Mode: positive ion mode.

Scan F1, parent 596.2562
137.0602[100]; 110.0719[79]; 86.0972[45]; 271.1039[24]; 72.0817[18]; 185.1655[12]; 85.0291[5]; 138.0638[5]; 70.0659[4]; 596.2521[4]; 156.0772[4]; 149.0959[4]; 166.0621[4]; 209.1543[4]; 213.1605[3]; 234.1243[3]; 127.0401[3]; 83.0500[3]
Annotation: Small ions: 110.0719 C5H8N3+, 86.0972 C5H12N+, 85.0291 C4H5O2+. Elutes at 410 s.

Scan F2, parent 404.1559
107.0498[100] [C7H7O+]; 197.0817[12] [C10H13O4+]; 108.0531[10]; 242.1389[7]; 85.0290[6] [C4H5O2+]; 151.0393[4] [C8H7O3+]; 179.0707[4] [C10H11O3+]; 114.0554[2]; 101.0238[2]; 137.0602[2]; 73.0292[2]; 91.0551[2]; 125.0600[1]; 263.0773[1]; 81.0340[1]; 231.0814[1]; 207.1380[1]; 183.1128[1]
Annotation: Tentative composition C17H26NO10+. (p = 0.85). Elutes at 382 s.

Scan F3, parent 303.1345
195.0923[100] [C13H11N2+ (loss of C3H8O4)]; 303.1349[73] [precursor]; 285.1242[56] [C16H17N2O3+ (loss of H2O)]; 196.0958[18]; 286.1277[16]; 207.0923[11] [C14H11N2+ (loss of C2H8O4)]; 225.1024[5]; 61.0294[4]; 206.0847[4]; 208.0967[3]; 267.1134[3]; 107.0500[3]; 224.0947[3]; 182.0842[2]; 221.1076[2]; 249.1030[2]; 237.1034[2]; 209.1067[1]
Annotation: Tentatively Aspergillspin B, OCC(O)C(O)CC(O)c1nccc2c1[nH]c1ccccc12 (C16H18N2O4, [M+H]+). (p = 0.63). Elutes at 404 s.
Possible structures for C16H18N2O4 [M+H]+ (probability): Aspergillspin B, OCC(O)C(O)CC(O)c1nccc2c1[nH]c1ccccc12 (63%); not listed (37%)

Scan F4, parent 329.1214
98.9849[100]; 329.1211[21] [precursor]; 174.9927[12]; 107.0497[10] [C7H7O+]; 176.9898[8]; 224.0931[8]; 252.9975[6]; 178.0867[6]; 137.0608[6] [C8H9O2+ (loss of C5H13NaO6)]; 116.9952[5]; 285.0858[4]; 311.1462[4]; 81.0341[4]; 168.1022[3]; 123.0442[3]; 137.0461[3]; 84.0813[3]; 251.0002[3]
Annotation: Tentative composition C13H22NaO8+. (p = 0.68). Elutes at 396 s.

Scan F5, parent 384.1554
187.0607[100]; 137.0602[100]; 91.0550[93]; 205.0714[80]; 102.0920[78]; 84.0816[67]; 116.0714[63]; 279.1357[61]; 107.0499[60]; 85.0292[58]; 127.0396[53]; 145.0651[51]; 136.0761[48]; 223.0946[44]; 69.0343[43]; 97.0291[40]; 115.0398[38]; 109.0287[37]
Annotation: Small ions: 145.0651 C10H9O+, 136.0761 C8H10NO+, 127.0396 C6H7O3+, 116.0714 C5H10NO2+, 115.0398 C5H7O3+, 109.0287 C6H5O2+, 107.0499 C7H7O+, 102.0920 C5H12NO+, 97.0291 C5H5O2+, 91.0550 C7H7+, 85.0292 C4H5O2+, 84.0816 C5H10N+, 69.0343 C4H5O+. Elutes at 409 s.

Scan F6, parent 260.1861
98.0608[100] [C5H8NO+ (loss of C8H18O3)]; 99.0640[56]; 244.1172[51]; 126.0556[41] [C6H8NO2+ (loss of C7H18O2)]; 116.0711[39] [C5H10NO2+ (loss of C8H16O2)]; 244.1916[32]; 127.0590[30]; 70.0660[29] [C4H8N+ (loss of C9H18O4)]; 120.0815[29] [C8H10N+ (loss of C5H16O4)]; 88.0764[24] [C4H10NO+ (loss of C9H16O3)]; 217.1345[16]; 184.1339[14] [C10H18NO2+ (loss of C3H8O2)]; 87.0448[14] [C4H7O2+ (loss of C9H19NO2)]; 157.0766[12]; 245.1221[12]; 195.0656[12]; 106.0869[12] [C4H12NO2+ (loss of C9H14O2)]; 107.0497[11] [C7H7O+ (loss of C6H19NO3)]
Annotation: Tentative composition C13H26NO4+. (p = 0.89). Elutes at 421 s.

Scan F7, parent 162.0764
131.0496[100]; 103.0548[54]; 144.0659[47] [C6H10NO3+ (loss of H2O)]; 85.0291[38] [C4H5O2+ (loss of C2H7NO2)]; 162.0770[24] [precursor]; 60.0453[21] [C2H6NO+ (loss of C4H6O3)]; 86.0244[18] [C3H4NO2+ (loss of C3H8O2)]; 116.0711[15] [C5H10NO2+ (loss of CH2O2)]; 98.0608[13] [C5H8NO+ (loss of CH2O2 + H2O)]; 126.0554[12] [C6H8NO2+ (loss of 2 H2O)]; 69.0343[11] [C4H5O+ (loss of C2H7NO3)]; 97.0292[8] [C5H5O2+ (loss of CH7NO2)]; 58.0291[8] [C2H4NO+ (loss of C4H8O3)]; 127.0395[8] [C6H7O3+ (loss of H2O + NH3)]; 103.0398[8] [C4H7O3+ (loss of C2H5NO)]; 99.0447[8] [C5H7O2+ (loss of CH5NO2)]; 84.0451[6] [C4H6NO+ (loss of C2H6O3)]; 81.0342[6] [C5H5O+ (loss of CH7NO3)]
Annotation: The ion is C6H12NO4+. (p = 1.00). Elutes at 377 s.
Possible structures (probability): 2-amino-3,4,5,6-tetrahydroxyhexanal, NC(C=O)C(O)C(O)C(O)CO as [M+H-H2O]+ (11%); Glucosamine, NC1C(O)OC(CO)C(O)C1O as [M+H-H2O]+ (5%); 3-amino-2,3-dideoxy-scyllo-inosose, NC1CC(=O)C(O)C(O)C1O as [M+H]+ (3%); not listed (81%)

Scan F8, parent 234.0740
234.0746[100] [precursor]; 216.0636[19] [C10H11NNaO3+ (loss of H2O)]; 217.0669[2]; 121.0654[2] [C8H9O+ (loss of C2H4NNaO3)]; 206.1179[2]; 194.0816[2] [C10H12NO3+ (loss of HNaO)]; 107.0492[2] [C7H7O+ (loss of C3H6NNaO3)]; 217.0982[2]; 179.1069[2]; 71.0500[2] [C4H7O+ (loss of C6H6NNaO3)]; 146.1209[1]; 172.9859[1]; 108.0453[1] [C6H6NO+ (loss of C4H7NaO3)]; 102.9009[1]; 184.1539[1]
Annotation: Tentative composition C10H13NNaO4+. (p = 0.81). Elutes at 420 s.

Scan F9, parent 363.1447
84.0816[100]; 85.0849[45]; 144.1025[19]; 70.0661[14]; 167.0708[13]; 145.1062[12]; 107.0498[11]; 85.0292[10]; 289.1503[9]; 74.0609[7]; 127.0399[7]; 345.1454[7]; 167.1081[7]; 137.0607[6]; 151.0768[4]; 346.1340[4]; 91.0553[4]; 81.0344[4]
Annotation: Small ions: 144.1025 C7H14NO2+, 137.0607 C8H9O2+, 127.0399 C6H7O3+, 107.0498 C7H7O+, 85.0292 C4H5O2+, 84.0816 C5H10N+, 74.0609 C3H8NO+. Elutes at 407 s.

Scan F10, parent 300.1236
121.0654[100] [C8H9O+ (loss of C9H9NO3)]; 89.0604[31]; 283.1761[24]; 107.0499[21] [C7H7O+ (loss of C10H11NO3)]; 194.0815[19] [C10H12NO3+ (loss of C7H6O)]; 300.1256[17] [precursor]; 155.0704[16] [C8H11O3+ (loss of C9H7NO)]; 133.0863[16]; 227.0920[14]; 256.1089[13]; 181.0500[11] [C9H9O4+ (loss of C8H9N)]; 284.1036[10]; 140.0469[8]; 283.1183[8]; 93.0704[7] [C7H9+]; 173.0713[6]; 135.0555[6]; 86.0607[6] [C4H8NO+]
Annotation: Likely formula C17H17NO4 ([M+H]+, ion C17H18NO4+). (p = 0.82). Elutes at 397 s.

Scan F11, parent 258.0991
107.0498[100] [C7H7O+ (loss of C5H5N5O)]; 152.0573[41] [C5H6N5O+ (loss of C7H6O)]; 164.0573[37] [C6H6N5O+ (loss of C6H6O)]; 100.0765[30]; 112.0764[25]; 84.0816[22]; 258.0990[21] [precursor]; 121.0655[20] [C8H9O+ (loss of C4H3N5O)]; 70.0660[17] [C4H8N+ (loss of C8H4N4O2)]; 152.1072[12]; 57.0708[10]; 129.1030[9]; 109.0655[9] [C7H9O+ (loss of C5H3N5O)]; 175.1088[8]; 108.0530[7]; 213.1602[7]; 72.0815[7]; 81.0342[7] [C5H5O+ (loss of C7H7N5O)]
Annotation: Likely formula C12H11N5O2 ([M+H]+, ion C12H12N5O2+). (p = 0.78). Elutes at 415 s.

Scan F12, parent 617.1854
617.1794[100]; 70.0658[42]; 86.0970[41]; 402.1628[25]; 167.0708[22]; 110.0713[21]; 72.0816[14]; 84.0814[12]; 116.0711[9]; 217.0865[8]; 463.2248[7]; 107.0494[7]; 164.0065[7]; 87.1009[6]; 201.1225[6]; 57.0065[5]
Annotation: Small ions: 116.0711 C5H10NO2+, 107.0494 C7H7O+, 86.0970 C5H12N+, 84.0814 C5H10N+, 72.0816 C4H10N+, 70.0658 C4H8N+. Elutes at 408 s.

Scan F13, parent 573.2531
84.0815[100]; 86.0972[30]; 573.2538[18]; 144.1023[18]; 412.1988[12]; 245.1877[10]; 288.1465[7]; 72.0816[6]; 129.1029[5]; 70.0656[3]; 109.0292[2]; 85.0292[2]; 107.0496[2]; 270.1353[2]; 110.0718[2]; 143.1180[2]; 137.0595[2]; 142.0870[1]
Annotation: Tentative formulas, best first: C23H37N6O11+ 0.11. Small ions: 144.1023 C7H14NO2+, 129.1029 C6H13N2O+, 86.0972 C5H12N+, 84.0815 C5H10N+, 72.0816 C4H10N+. Elutes at 421 s.

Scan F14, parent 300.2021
156.1387[100] [C9H18NO+ (loss of C3H12O6)]; 137.0603[83] [C8H9O2+ (loss of C4H21NO5)]; 177.0554[70]; 283.1760[68] [C12H27O7+ (loss of NH3)]; 89.0605[64] [C4H9O2+]; 121.0655[48] [C8H9O+ (loss of C4H21NO6)]; 164.0713[42]; 209.0815[30]; 181.0863[28]; 133.0863[27] [C6H13O3+ (loss of C6H17NO4)]; 149.0603[24] [C9H9O2+ (loss of C3H21NO5)]; 70.0661[23] [C4H8N+]; 107.0499[23] [C7H7O+ (loss of C5H23NO6)]; 227.0919[19]; 283.1092[18]; 93.0706[14] [C7H9+]; 167.0347[13]; 84.0816[13] [C5H10N+]
Annotation: Tentative composition C12H30NO7+. (p = 0.69). Elutes at 409 s.
Possible structures for C12H26O7 [M+NH4]+ (probability): Hexaethylene glycol, OCCOCCOCCOCCOCCOCCO (28%); not listed (72%)

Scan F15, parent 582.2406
137.0602[100] [C8H9O2+]; 144.0813[18]; 217.0976[10]; 97.0292[9] [C5H5O2+]; 138.0638[8]; 123.0445[7] [C7H7O2+]; 85.0291[6] [C4H5O2+]; 145.0500[5] [C6H9O4+]; 127.0394[5] [C6H7O3+]; 263.1129[5]; 120.0813[4]; 83.0498[3]; 109.0287[2]; 59.0499[2]; 245.1025[2]; 70.0659[2]; 86.0970[2]; 205.0715[2]
Annotation: Tentative composition C24H40NO15+. (p = 0.51). Elutes at 384 s.

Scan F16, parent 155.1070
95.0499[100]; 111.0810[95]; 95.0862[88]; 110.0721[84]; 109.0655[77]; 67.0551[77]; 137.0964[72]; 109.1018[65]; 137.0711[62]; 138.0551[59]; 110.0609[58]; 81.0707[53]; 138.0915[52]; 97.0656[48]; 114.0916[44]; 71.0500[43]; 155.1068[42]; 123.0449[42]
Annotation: Precursor loses H2O to 137.0964, CH2O2 to 109.1018, C2H6O to 109.0655, C2H4O2 to 95.0862. Small ions: 137.0964 C9H13O+, 114.0916 C6H12NO+, 111.0810 C7H11O+, 110.0721 C5H8N3+, 110.0609 C6H8NO+, 109.1018 C8H13+, 109.0655 C7H9O+, 97.0656 C6H9O+, 95.0862 C7H11+, 95.0499 C6H7O+, 81.0707 C6H9+, 71.0500 C4H7O+, 67.0551 C5H7+. Elutes at 419 s.

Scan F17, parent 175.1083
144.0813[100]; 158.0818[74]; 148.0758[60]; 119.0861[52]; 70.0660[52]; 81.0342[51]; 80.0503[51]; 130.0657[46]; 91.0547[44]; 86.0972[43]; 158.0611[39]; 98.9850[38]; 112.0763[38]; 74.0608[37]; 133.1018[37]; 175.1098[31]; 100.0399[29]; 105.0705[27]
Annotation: The ion is C7H15N2O3+. Elutes at 394 s.

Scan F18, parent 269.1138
164.0936[100] [C6H14NO4+ (loss of C6H3NO)]; 107.0498[46] [C7H7O+ (loss of C5H10N2O4)]; 134.0969[35] [C9H12N+ (loss of C3H5NO5)]; 178.0867[34] [C10H12NO2+ (loss of C2H5NO3)]; 205.0980[31] [C11H13N2O2+ (loss of CH2O2 + H2O)]; 137.0602[24] [C8H9O2+ (loss of C4H8N2O3)]; 109.0654[18] [C7H9O+ (loss of C5H8N2O4)]; 269.1133[14] [precursor]; 161.1078[12] [C10H13N2+ (loss of C2H4O5)]; 251.1287[10]; 252.0874[8] [C12H14NO5+ (loss of NH3)]; 126.0556[6] [C6H8NO2+ (loss of C6H9NO3)]; 167.0708[6] [C9H11O3+ (loss of C3H6N2O2)]; 81.0706[5] [C6H9+ (loss of C6H8N2O5)]; 233.1171[5]; 87.0450[5] [C4H7O2+ (loss of C8H10N2O3)]; 70.0659[5] [C4H8N+ (loss of C8H9NO5)]; 223.1083[5] [C11H15N2O3+ (loss of CH2O2)]
Annotation: Likely formula C12H16N2O5 ([M+H]+, ion C12H17N2O5+). This scan alone may not settle the call. (p = 0.92). Elutes at 392 s.
Possible structures for C12H16N2O5 [M+H]+ (probability): NC(CCCCn1c(C=O)ccc1C(=O)O)C(=O)O (in silico) (17%); not listed (83%)

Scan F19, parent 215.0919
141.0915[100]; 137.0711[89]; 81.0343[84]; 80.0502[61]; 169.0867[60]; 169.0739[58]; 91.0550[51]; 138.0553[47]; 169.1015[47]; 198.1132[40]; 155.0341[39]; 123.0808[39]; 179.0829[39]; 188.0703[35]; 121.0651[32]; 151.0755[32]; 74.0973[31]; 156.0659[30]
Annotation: Precursor loses CH2O2 to 169.0867, CH2O2 + H2O to 151.0755, C2H2O3 to 141.0915. Small ions: 156.0659 C7H10NO3+, 141.0915 C8H13O2+, 138.0553 C7H8NO2+, 123.0808 C8H11O+, 121.0651 C8H9O+, 91.0550 C7H7+, 81.0343 C5H5O+, 80.0502 C5H6N+. Elutes at 373 s.

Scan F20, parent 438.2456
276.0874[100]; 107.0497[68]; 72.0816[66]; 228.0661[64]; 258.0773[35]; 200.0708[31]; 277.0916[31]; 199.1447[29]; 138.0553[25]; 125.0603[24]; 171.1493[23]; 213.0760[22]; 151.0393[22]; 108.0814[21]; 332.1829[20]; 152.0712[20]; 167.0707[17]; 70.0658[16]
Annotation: Small ions: 152.0712 C8H10NO2+, 151.0393 C8H7O3+, 138.0553 C7H8NO2+, 125.0603 C7H9O2+, 108.0814 C7H10N+, 107.0497 C7H7O+, 72.0816 C4H10N+, 70.0658 C4H8N+. Elutes at 374 s.

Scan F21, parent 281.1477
281.1480[100] [precursor]; 197.0903[20] [C7H14N2NaO3+ (loss of C5H8O)]; 121.0654[19] [C8H9O+ (loss of C4H13N2NaO3)]; 152.0686[14] [C6H11NNaO2+ (loss of C6H11NO2)]; 148.1126[10] [C10H14N+ (loss of C2H8NNaO4)]; 120.0812[7] [C8H10N+ (loss of C4H12NNaO4)]; 151.0862[7]; 254.1397[5]; 151.0743[5] [C7H12NaO2+ (loss of C5H10N2O2)]; 116.0715[5] [C5H10NO2+ (loss of C7H12NNaO2)]; 165.0551[4] [C9H9O3+ (loss of C3H13N2NaO)]; 236.1291[4]; 190.1233[4] [C12H16NO+ (loss of H6NNaO3)]; 153.0548[4] [C8H9O3+ (loss of C4H13N2NaO)]; 107.0496[4] [C7H7O+ (loss of C5H15N2NaO3)]; 127.0393[4] [C6H7O3+ (loss of C6H15N2NaO)]; 222.1129[3] [C12H16NO3+ (loss of H6NNaO)]; 236.0918[3]
Annotation: Tentative composition C12H22N2NaO4+. (p = 0.65). Elutes at 391 s.

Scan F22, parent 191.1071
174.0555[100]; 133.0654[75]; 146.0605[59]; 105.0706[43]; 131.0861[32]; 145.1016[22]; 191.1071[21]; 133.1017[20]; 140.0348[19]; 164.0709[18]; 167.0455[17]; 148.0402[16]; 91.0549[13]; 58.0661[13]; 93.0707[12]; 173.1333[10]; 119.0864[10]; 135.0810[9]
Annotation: The ion is C12H15O2+. Elutes at 406 s.

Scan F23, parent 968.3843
138.0554[100] [C7H8NO2+]; 622.2437[38]; 126.0553[13] [C6H8NO2+]; 718.9389[12]; 419.1678[12] [C29H23O3+]; 204.0877[11] [C8H14NO5+]; 569.9713[8] [C12H12NO25+]; 84.0453[7] [C4H6NO+]; 623.2436[7] [C23H43O19+]; 398.8942[7]; 337.0367[7]; 67.0613[5]
Annotation: Tentative composition C38H66NO27+. (p = 0.73). Elutes at 376 s.

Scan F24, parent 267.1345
121.0654[100] [C8H9O+ (loss of C5H10N2O3)]; 231.1499[40]; 73.0293[32] [C3H5O2+ (loss of C10H14N2O2)]; 89.0605[27] [C4H9O2+ (loss of C9H10N2O2)]; 222.1130[26] [C12H16NO3+ (loss of CH3NO)]; 203.1556[20]; 250.1079[19] [C13H16NO4+ (loss of NH3)]; 208.0967[17]; 196.0974[15] [C10H14NO3+ (loss of C3H5NO)]; 91.0547[15] [C7H7+ (loss of C6H12N2O4)]; 226.1080[14] [C11H16NO4+ (loss of C2H3N)]; 249.1603[14]; 107.0497[13] [C7H7O+ (loss of C6H12N2O3)]; 136.0620[12] [C4H10NO4+ (loss of C9H9N)]; 222.0766[12] [C11H12NO4+ (loss of C2H7N)]; 204.1024[12] [C12H14NO2+ (loss of CH5NO2)]; 133.0864[10] [C6H13O3+ (loss of C7H6N2O)]; 98.9847[10]
Annotation: Tentative composition C13H19N2O4+. (p = 0.60). Elutes at 405 s.
Possible structures for C13H18N2O4 [M+H]+ (probability): gamma-glutamyltyramine, NC(CCC(=O)NCCc1ccc(O)cc1)C(=O)O (15%); NC(=O)CCC(NCCc1ccc(O)cc1)C(=O)O (10%); N5-(4-methoxybenzyl)glutamine, COc1ccc(CNC(=O)CCC(N)C(=O)O)cc1 (10%); not listed (65%)

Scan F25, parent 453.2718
107.0500[100] [C7H7O+]; 70.0659[74] [C4H8N+]; 137.0603[63] [C8H9O2+]; 147.0770[48] [C5H11N2O3+]; 110.0719[44] [C5H8N3+]; 130.0508[40] [C5H8NO3+]; 72.0815[38] [C4H10N+]; 143.1185[35] [C7H15N2O+]; 453.2730[33] [precursor]; 318.1668[29] [C13H24N3O6+ (loss of C9H13N)]; 113.0604[27] [C6H9O2+]; 86.0973[24] [C5H12N+]; 173.1289[22] [C8H17N2O2+]; 347.1938[22] [C14H27N4O6+ (loss of C8H10)]; 173.0927[13] [C7H13N2O3+]; 148.0607[13] [C5H10NO4+]; 318.0734[13]; 201.0372[12]
Annotation: Tentative composition C22H37N4O6+. (p = 0.51). Elutes at 406 s.

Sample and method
Organism or sample type: Cyrtopodium glutiniferum
Instrument: Q Exactive Plus
Preparation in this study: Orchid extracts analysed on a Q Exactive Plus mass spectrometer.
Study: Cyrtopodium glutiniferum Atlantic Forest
